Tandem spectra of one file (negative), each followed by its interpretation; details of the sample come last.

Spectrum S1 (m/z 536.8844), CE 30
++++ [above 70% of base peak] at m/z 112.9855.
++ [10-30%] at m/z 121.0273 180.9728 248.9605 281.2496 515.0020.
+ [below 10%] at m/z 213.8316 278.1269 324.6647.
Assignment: Reads as inorganic or metal-containing ion. Confidence 0.80. Eluted at 4.4 min.

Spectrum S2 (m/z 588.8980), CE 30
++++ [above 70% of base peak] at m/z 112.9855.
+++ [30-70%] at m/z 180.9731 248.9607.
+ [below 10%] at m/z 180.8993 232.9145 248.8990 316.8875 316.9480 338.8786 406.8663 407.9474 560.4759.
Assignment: Reads as inorganic or metal-containing ion. Confidence 0.80. Eluted at 4.4 min.

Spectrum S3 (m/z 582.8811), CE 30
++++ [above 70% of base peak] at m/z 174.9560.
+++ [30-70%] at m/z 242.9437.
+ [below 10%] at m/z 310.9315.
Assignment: Reads as inorganic or metal-containing ion. Confidence 0.80. Eluted at 4.4 min.

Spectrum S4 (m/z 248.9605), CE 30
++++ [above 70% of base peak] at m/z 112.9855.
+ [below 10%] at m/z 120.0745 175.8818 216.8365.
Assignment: Reads as inorganic or metal-containing ion. Confidence 0.65. Eluted at 4.4 min.

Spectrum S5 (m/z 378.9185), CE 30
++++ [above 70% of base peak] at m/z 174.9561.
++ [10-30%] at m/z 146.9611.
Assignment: Reads as inorganic or metal-containing ion. This scan alone may not settle the call. Confidence 0.78. Eluted at 4.4 min.

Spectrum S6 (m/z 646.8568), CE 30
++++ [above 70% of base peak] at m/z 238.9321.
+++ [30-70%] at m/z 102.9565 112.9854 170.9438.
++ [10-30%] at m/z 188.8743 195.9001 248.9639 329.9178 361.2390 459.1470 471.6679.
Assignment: Reads as inorganic or metal-containing ion. Confidence 0.80. Eluted at 4.4 min.

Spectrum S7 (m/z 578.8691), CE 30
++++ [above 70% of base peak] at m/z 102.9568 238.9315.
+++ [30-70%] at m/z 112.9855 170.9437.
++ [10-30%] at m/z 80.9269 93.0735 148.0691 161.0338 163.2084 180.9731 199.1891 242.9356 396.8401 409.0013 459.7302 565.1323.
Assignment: Reads as inorganic or metal-containing ion. Confidence 0.80. Eluted at 4.4 min.

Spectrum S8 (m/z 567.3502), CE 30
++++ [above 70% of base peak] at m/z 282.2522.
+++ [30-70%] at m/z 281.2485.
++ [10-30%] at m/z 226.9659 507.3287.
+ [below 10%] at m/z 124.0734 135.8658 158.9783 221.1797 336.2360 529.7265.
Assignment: The ion is C27H53NO9P-. What was isolated is the M+1 isotope of that ion. Eluted at 4.4 min.

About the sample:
Sample origin: Helicoverpa armigera
Instrument: Thermo Fusion Tribrid Orbitrap
Material: whole larvae
Method: negative mode
Treatment: artificial diet (control)
Time: mid response (12-24 h)
Medium: artificial diet
Sample: sample source: Mid
Project: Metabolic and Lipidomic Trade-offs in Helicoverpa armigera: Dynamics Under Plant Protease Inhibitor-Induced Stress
